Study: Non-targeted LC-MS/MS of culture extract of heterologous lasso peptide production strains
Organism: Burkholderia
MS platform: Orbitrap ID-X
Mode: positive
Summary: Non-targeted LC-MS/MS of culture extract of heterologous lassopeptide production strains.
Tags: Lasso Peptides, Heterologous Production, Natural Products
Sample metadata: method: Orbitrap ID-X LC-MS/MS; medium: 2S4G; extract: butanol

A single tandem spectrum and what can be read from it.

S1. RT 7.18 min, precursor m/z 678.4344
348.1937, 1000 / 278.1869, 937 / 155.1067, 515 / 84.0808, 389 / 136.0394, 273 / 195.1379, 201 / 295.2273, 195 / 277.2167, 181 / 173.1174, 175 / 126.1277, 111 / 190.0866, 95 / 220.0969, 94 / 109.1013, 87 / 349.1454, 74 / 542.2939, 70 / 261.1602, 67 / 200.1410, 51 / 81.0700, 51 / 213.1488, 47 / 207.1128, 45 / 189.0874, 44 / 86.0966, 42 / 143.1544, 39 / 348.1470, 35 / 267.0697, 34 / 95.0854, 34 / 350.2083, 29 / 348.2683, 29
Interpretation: Ranked ion formulas (unconfirmed): C34H65NO10P+ (score 0.62, explains 91%); C36H60N3O9+ (score 0.10, explains 97%). Assuming C34H65NO10P+: assigned ions: 348.1937 C16H31NO5P+, 295.2273 C18H31O3+, 278.1869 C13H29NO3P+, 277.2167 C18H29O2+, 220.0969 C12H14NO3+, 213.1488 C12H21O3+, 195.1379 C12H19O2+, 190.0866 C11H12NO2+, 173.1174 C9H17O3+, 155.1067 C9H15O2+, 136.0394 C7H6NO2+, 126.1277 C8H16N+, 109.1013 C8H13+, 86.0966 C5H12N+, 84.0808 C5H10N+, 81.0700 C6H9+.
